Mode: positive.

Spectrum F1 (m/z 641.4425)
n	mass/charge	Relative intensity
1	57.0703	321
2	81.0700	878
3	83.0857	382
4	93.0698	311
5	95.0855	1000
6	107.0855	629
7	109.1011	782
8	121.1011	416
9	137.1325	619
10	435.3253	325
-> Tentative composition C39H61O7+. This scan alone may not settle the call. (p = 0.88). Retention time: 312 s.

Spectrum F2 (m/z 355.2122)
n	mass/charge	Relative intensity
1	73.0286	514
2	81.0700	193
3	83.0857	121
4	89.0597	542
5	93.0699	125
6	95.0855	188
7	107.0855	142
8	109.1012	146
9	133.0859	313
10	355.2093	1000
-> Formula candidates: C19H31O6+ (100% of fragment height). Small ions: 133.0859 C6H13O3+, 95.0855 C7H11+, 89.0597 C4H9O2+, 81.0700 C6H9+, 73.0286 C3H5O2+. Retention time: 227 s.

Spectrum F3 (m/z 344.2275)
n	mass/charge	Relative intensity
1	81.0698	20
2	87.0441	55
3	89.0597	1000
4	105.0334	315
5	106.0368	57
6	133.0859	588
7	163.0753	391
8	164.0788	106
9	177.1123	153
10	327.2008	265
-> Assigned ions: 163.0753 C10H11O2+, 133.0859 C6H13O3+, 105.0334 C7H5O+, 89.0597 C4H9O2+. [M+NH4]+ of C14H30O8; best candidate, uncertain: heptaethylene glycol, OCCOCCOCCOCCOCCOCCOCCO. Class: Organooxygen compounds. (p = 0.61). Retention time: 312 s.
Structure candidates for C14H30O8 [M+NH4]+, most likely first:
- heptaethylene glycol, OCCOCCOCCOCCOCCOCCOCCO (61%)
- something else (39%)

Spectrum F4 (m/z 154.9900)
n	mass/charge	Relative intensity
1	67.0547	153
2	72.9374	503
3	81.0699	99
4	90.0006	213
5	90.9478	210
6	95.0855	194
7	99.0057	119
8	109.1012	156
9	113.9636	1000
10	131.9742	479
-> Likely iron adduct ion: FeC4H7N2O+. (p = 0.93). Retention time: 314 s.

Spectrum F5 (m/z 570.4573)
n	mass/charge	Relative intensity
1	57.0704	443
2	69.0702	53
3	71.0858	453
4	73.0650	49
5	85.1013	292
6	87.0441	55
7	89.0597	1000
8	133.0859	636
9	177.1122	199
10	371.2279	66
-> [M+NH4]+ of C29H60O9; a weak lead is CCCCCCCCCCCCCOCCOCCOCCOCCOCCOCCOCCOCCO or something close to it. Class: Organooxygen compounds. (p = 0.52). Retention time: 290 s.
Structure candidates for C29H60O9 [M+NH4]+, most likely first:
- CCCCCCCCCCCCCOCCOCCOCCOCCOCCOCCOCCOCCO (41%)
- CC(C)CCCCCCCCCCOCCOCCOCCOCCOCCOCCOCCOCCO (10%)
- something else (49%)

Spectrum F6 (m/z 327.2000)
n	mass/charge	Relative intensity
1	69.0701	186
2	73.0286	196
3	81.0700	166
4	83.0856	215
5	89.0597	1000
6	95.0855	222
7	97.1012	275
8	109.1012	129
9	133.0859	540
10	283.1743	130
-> Likely heptaethylene glycol, OCCOCCOCCOCCOCCOCCOCCO (C14H30O8, [M+H]+). (p = 0.81). Retention time: 316 s.
Structure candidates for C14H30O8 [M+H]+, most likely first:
- heptaethylene glycol, OCCOCCOCCOCCOCCOCCOCCO (81%)
- something else (19%)

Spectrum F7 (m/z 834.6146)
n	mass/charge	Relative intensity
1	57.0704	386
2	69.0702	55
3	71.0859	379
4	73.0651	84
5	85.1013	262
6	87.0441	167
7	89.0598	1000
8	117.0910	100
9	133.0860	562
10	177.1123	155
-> Peaks explained: 133.0860 C6H13O3+, 89.0598 C4H9O2+. C41H88NO15+; most likely C41H84O15 as [M+NH4]+. No structure assigned. Class: Organooxygen compounds. (p = 0.83). Retention time: 287 s.
Structure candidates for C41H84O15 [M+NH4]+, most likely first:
- CCCCCCCCCCCCCOCCOCCOCCOCCOCCOCCOCCOCCOCCOCCOCCOCCOCCOCCO (28%)
- CC(C)CCCCCCCCCCOCCOCCOCCOCCOCCOCCOCCOCCOCCOCCOCCOCCOCCOCCO (6%)
- something else (66%)

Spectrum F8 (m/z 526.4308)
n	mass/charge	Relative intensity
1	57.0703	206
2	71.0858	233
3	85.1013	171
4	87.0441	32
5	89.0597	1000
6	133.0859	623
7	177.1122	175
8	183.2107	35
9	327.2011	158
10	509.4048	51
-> [M+NH4]+ of C27H56O8; a weak lead is CCCCCCCCCCCCCOCCOCCOCCOCCOCCOCCOCCO or something close to it. Class: Organooxygen compounds. (p = 0.69). Retention time: 305 s.
Structure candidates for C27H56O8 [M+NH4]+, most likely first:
- CCCCCCCCCCCCCOCCOCCOCCOCCOCCOCCOCCO (69%)
- CC(C)CCCCCCCCCCOCCOCCOCCOCCOCCOCCOCCO (4%)
- something else (27%)

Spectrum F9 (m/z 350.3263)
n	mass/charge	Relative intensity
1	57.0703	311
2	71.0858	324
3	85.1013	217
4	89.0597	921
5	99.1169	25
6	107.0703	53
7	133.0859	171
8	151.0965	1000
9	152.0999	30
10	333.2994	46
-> [M+NH4]+ of C19H40O4; a weak lead is 2-[2-(2-tridecoxyethoxy)ethoxy]ethanol, CCCCCCCCCCCCCOCCOCCOCCO or something close to it. (p = 0.59). Retention time: 305 s.
Structure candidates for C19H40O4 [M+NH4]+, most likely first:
- 2-[2-(2-tridecoxyethoxy)ethoxy]ethanol, CCCCCCCCCCCCCOCCOCCOCCO (59%)
- 2-[2-[2-(11-methyldodecoxy)ethoxy]ethoxy]ethanol, CC(C)CCCCCCCCCCOCCOCCOCCO (7%)
- something else (34%)

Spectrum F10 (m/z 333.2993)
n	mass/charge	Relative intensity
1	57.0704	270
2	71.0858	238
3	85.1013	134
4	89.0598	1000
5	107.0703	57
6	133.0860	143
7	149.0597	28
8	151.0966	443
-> [M+H]+ of C19H40O4; a weak lead is 2-[2-(2-tridecoxyethoxy)ethoxy]ethanol, CCCCCCCCCCCCCOCCOCCOCCO or something close to it. Class: Organooxygen compounds. (p = 0.65). Retention time: 310 s.
Structure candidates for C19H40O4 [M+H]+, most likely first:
- 2-[2-(2-tridecoxyethoxy)ethoxy]ethanol, CCCCCCCCCCCCCOCCOCCOCCO (65%)
- 2-[2-[2-(11-methyldodecoxy)ethoxy]ethoxy]ethanol, CC(C)CCCCCCCCCCOCCOCCOCCO (4%)
- something else (31%)

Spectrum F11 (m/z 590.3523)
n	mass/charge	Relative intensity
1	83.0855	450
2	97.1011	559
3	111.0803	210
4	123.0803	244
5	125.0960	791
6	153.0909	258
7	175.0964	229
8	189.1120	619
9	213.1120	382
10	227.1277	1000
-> Formula candidates: C29H52NO11+ (96% of fragment height). If C29H52NO11+: fragments: 227.1277 C12H19O4+, 189.1120 C9H17O4+, 125.0960 C8H13O+, 97.1011 C7H13+. Retention time: 221 s.

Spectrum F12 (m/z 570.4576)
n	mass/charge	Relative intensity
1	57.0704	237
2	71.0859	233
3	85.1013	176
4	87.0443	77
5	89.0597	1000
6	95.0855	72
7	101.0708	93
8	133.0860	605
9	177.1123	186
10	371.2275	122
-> [M+NH4]+ of C29H60O9; a weak lead is CCCCCCCCCCCCCOCCOCCOCCOCCOCCOCCOCCOCCO or something close to it. Class: Organooxygen compounds. (p = 0.52). Retention time: 311 s.
Structure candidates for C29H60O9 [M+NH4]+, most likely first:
- CCCCCCCCCCCCCOCCOCCOCCOCCOCCOCCOCCOCCO (41%)
- CC(C)CCCCCCCCCCOCCOCCOCCOCCOCCOCCOCCOCCO (10%)
- something else (49%)

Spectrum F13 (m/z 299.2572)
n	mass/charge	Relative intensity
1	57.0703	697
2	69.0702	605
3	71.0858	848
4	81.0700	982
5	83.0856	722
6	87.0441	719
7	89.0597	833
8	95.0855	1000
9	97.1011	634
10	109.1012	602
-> C18H35O3+; most likely C18H34O3 as [M+H]+. No structure assigned. Class: Fatty Acyls. (p = 0.82). Retention time: 250 s.
Structure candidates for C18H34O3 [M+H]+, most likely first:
- 9-Oxooctadecanoic acid, CCCCCCCCCC(=O)CCCCCCCC(=O)O (30%)
- 10-Oxooctadecanoic acid, CCCCCCCCC(=O)CCCCCCCCC(=O)O (5%)
- FA 18:1+1O, CCCCCCCCC1OC1CCCCCCCC(=O)O (4%)
- something else (61%)

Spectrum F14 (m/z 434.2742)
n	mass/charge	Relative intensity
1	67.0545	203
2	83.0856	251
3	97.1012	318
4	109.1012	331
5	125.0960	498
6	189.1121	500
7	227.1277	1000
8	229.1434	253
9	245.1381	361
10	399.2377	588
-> C21H40NO8+; most likely C21H36O8 as [M+NH4]+. No structure assigned. (p = 0.97). Retention time: 209 s.

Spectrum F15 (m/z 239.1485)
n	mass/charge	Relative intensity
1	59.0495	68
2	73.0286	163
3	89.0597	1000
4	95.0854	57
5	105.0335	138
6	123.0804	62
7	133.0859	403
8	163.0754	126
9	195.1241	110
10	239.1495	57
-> Peaks explained: 133.0859 C6H13O3+, 89.0597 C4H9O2+, 73.0286 C3H5O2+. [M+H]+ of C10H22O6; best candidate, uncertain: pentaethylene glycol, OCCOCCOCCOCCOCCO. Class: Organooxygen compounds. (p = 0.64). Retention time: 233 s.
Structure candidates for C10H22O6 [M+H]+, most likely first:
- pentaethylene glycol, OCCOCCOCCOCCOCCO (64%)
- something else (36%)

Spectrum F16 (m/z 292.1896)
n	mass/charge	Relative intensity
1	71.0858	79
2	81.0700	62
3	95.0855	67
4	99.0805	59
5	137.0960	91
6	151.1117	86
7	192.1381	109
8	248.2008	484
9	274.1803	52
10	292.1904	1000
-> Peaks explained: 248.2008 C16H26NO+, 192.1381 C12H18NO+, 151.1117 C10H15O+, 137.0960 C9H13O+, 95.0855 C7H11+, 71.0858 C5H11+. Tentative composition C17H26NO3+. (p = 0.77). Retention time: 236 s.

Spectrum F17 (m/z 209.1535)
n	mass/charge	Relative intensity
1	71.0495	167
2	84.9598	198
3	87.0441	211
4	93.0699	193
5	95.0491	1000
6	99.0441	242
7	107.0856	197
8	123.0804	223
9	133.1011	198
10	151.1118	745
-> Fragment formulas: 151.1118 C10H15O+, 99.0441 C5H7O2+, 95.0491 C6H7O+. C13H21O2+; most likely C13H20O2 as [M+H]+. No structure assigned. (p = 0.78). Retention time: 203 s.

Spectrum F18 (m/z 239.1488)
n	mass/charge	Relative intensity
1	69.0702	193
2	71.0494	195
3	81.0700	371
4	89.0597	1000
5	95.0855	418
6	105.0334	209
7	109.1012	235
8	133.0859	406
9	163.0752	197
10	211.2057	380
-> C10H23O6+; most likely C10H22O6 as [M+H]+. No structure assigned. (p = 0.72). Retention time: 220 s.
Structure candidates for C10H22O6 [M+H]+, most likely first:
- pentaethylene glycol, OCCOCCOCCOCCOCCO (22%)
- something else (78%)

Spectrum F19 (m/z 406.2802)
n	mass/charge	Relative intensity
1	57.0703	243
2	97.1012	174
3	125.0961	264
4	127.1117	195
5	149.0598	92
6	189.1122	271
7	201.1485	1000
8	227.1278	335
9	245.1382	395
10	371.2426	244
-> Tentative composition C20H40NO7+. Retention time: 242 s.

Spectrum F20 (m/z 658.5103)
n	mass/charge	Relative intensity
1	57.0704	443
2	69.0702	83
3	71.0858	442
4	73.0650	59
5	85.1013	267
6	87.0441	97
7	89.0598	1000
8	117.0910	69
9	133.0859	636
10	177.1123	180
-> [M+NH4]+ of C33H68O11; a weak lead is C13-Alcohol-10-ethoxylate, CCCCCCCCCCCCCOCCOCCOCCOCCOCCOCCOCCOCCOCCOCCO or something close to it. Class: Organooxygen compounds. (p = 0.52). Retention time: 287 s.
Structure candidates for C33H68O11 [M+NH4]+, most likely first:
- C13-Alcohol-10-ethoxylate, CCCCCCCCCCCCCOCCOCCOCCOCCOCCOCCOCCOCCOCCOCCO (38%)
- CC(C)CCCCCCCCCCOCCOCCOCCOCCOCCOCCOCCOCCOCCOCCO (4%)
- something else (58%)

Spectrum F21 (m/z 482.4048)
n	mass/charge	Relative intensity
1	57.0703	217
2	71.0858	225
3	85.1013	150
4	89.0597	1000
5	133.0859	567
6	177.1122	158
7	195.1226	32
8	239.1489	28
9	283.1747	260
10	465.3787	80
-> C25H56NO7+; most likely C25H52O7 as [M+NH4]+. No structure assigned. Class: Organooxygen compounds. (p = 0.89). Retention time: 307 s.
Structure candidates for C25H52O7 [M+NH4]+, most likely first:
- CCCCCCCCCCCCCOCCOCCOCCOCCOCCOCCO (28%)
- CCCCCCCCCCCC(C)OCCOCCOCCOCCOCCOCCO (in silico) (6%)
- something else (66%)

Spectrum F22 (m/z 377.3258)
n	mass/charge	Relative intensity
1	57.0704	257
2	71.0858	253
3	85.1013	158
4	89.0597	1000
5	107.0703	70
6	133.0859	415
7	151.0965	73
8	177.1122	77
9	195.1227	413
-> Fragments: 195.1227 C8H19O5+, 151.0965 C6H15O4+, 107.0703 C4H11O3+, 85.1013 C6H13+, 71.0858 C5H11+, 57.0704 C4H9+. [M+H]+ of C21H44O5; a weak lead is 2-[2-[2-(2-tridecoxyethoxy)ethoxy]ethoxy]ethanol, CCCCCCCCCCCCCOCCOCCOCCOCCO or something close to it. Class: Organooxygen compounds. (p = 0.58). Retention time: 308 s.
Structure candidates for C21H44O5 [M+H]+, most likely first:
- 2-[2-[2-(2-tridecoxyethoxy)ethoxy]ethoxy]ethanol, CCCCCCCCCCCCCOCCOCCOCCOCCO (58%)
- something else (42%)

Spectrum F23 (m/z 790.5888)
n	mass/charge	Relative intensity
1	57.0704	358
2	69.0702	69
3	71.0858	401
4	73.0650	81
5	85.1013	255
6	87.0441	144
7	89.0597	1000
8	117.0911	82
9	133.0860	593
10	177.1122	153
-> Fragment formulas: 177.1122 C8H17O4+, 133.0860 C6H13O3+, 89.0597 C4H9O2+, 85.1013 C6H13+, 71.0858 C5H11+, 57.0704 C4H9+. C39H84NO14+; most likely C39H80O14 as [M+NH4]+. No structure assigned. Class: Organooxygen compounds. (p = 0.90). Retention time: 284 s.
Structure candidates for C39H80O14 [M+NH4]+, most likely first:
- CCCCCCCCCCCCCOCCOCCOCCOCCOCCOCCOCCOCCOCCOCCOCCOCCOCCO (26%)
- CC(C)CCCCCCCCCCOCCOCCOCCOCCOCCOCCOCCOCCOCCOCCOCCOCCOCCO (5%)
- something else (69%)

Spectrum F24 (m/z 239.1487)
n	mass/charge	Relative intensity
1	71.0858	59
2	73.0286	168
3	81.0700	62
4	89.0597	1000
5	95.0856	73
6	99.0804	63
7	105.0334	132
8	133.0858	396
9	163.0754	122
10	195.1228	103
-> Likely pentaethylene glycol, OCCOCCOCCOCCOCCO or a close isomer (C10H22O6, [M+H]+). Class: Organooxygen compounds. (p = 0.72). Retention time: 261 s.
Structure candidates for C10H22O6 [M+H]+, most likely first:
- pentaethylene glycol, OCCOCCOCCOCCOCCO (32%)
- something else (68%)

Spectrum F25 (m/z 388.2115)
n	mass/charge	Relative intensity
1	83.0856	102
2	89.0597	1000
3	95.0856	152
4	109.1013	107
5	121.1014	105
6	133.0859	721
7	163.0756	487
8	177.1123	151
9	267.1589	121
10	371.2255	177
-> Tentative composition C22H30NO5+. (p = 0.64). Retention time: 276 s.

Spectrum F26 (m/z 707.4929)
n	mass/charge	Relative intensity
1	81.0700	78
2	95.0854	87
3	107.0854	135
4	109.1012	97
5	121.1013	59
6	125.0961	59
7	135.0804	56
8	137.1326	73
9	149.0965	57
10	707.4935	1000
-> Formula candidates: C37H71O12+ (100% of fragment height). Top candidate: [M+H]+ of C37H70O12. Small ions: 137.1326 C10H17+, 109.1012 C8H13+, 107.0854 C8H11+, 95.0854 C7H11+, 81.0700 C6H9+. Retention time: 293 s.

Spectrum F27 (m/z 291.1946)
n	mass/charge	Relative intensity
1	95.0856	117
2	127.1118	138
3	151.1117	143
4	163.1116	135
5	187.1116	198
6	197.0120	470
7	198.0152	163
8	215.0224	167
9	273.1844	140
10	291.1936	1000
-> Ion formula C18H27O3+; adduct and structure open. This scan alone may not settle the call. (p = 0.97). Retention time: 241 s.

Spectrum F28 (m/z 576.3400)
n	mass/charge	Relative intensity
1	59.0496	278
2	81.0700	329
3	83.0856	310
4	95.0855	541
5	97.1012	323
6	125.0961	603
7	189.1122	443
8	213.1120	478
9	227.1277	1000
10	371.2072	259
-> Small ions: 125.0961 C8H13O+, 97.1012 C7H13+, 95.0855 C7H11+, 83.0856 C6H11+, 81.0700 C6H9+. Retention time: 223 s.

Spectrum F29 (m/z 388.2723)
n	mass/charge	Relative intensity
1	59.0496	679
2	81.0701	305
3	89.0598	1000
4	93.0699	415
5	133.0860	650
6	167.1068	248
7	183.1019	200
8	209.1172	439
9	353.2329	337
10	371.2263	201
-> Small ions: 133.0860 C6H13O3+, 93.0699 C7H9+, 89.0598 C4H9O2+, 81.0701 C6H9+, 59.0496 C3H7O+. Retention time: 250 s.

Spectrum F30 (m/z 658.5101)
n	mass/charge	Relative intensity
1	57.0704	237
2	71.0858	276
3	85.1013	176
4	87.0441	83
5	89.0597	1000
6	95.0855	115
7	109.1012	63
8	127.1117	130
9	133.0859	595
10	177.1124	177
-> Main product ions: 177.1124 C8H17O4+, 133.0859 C6H13O3+, 89.0597 C4H9O2+, 85.1013 C6H13+, 71.0858 C5H11+, 57.0704 C4H9+. [M+NH4]+ of C33H68O11; a weak lead is C13-Alcohol-10-ethoxylate, CCCCCCCCCCCCCOCCOCCOCCOCCOCCOCCOCCOCCOCCOCCO or something close to it. Class: Organooxygen compounds. (p = 0.52). Retention time: 309 s.
Structure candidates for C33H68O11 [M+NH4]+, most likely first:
- C13-Alcohol-10-ethoxylate, CCCCCCCCCCCCCOCCOCCOCCOCCOCCOCCOCCOCCOCCOCCO (38%)
- CC(C)CCCCCCCCCCOCCOCCOCCOCCOCCOCCOCCOCCOCCOCCO (4%)
- something else (58%)

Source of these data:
Source given for the study: environmental samples
Acquired on: Q Exactive
Study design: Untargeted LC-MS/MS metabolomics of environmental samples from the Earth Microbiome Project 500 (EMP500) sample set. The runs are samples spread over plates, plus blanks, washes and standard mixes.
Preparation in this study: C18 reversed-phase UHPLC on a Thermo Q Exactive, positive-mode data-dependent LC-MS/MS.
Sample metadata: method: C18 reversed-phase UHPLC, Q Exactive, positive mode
Data set: EMP 500 Metabolomics
Repository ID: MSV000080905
